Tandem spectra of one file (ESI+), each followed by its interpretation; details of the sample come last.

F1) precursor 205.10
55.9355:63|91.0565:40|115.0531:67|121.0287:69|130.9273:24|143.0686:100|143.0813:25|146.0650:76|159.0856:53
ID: Likely inorganic or metal-containing ion. A better scan would help confirm this. Estimated probability 0.78. It comes off at 8.4 min.

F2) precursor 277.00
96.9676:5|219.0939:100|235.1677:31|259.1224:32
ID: Likely inorganic or metal-containing ion. A better scan would help confirm this. Estimated probability 0.78. It comes off at 8.4 min.

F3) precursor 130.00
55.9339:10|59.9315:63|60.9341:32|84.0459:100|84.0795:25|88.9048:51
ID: Likely inorganic or metal-containing ion. Estimated probability 0.80. It comes off at 8.4 min.

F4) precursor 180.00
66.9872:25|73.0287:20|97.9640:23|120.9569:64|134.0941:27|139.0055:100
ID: Likely inorganic or metal-containing ion. A better scan would help confirm this. Estimated probability 0.78. It comes off at 8.4 min.

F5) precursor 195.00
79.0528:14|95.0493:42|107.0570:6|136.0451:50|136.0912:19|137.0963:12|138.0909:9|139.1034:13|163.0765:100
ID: Formula: undetermined. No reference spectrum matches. It comes off at 8.5 min.

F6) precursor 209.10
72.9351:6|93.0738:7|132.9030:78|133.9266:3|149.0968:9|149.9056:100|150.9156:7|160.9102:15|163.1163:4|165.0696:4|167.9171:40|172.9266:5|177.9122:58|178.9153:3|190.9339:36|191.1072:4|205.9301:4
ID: Likely inorganic or metal-containing ion. Estimated probability 0.80. It comes off at 8.5 min.

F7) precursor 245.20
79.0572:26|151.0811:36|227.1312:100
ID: Likely inorganic or metal-containing ion. A better scan would help confirm this. Estimated probability 0.78. It comes off at 8.5 min.

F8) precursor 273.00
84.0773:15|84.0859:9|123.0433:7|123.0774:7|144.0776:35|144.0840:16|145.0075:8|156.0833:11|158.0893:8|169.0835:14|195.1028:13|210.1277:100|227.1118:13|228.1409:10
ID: Likely inorganic or metal-containing ion. A better scan would help confirm this. Estimated probability 0.78. It comes off at 8.5 min.

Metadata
Organism or sample type: Mus musculus
Instrument: ABI Sciex 5600 TripleTOF
Preparation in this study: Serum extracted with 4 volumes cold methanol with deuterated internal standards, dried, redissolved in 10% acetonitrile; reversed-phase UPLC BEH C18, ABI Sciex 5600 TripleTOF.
Treatment: none (chow diet)
Genotype: Ahr knockout (Ahr-/-)
Material: serum
Sample: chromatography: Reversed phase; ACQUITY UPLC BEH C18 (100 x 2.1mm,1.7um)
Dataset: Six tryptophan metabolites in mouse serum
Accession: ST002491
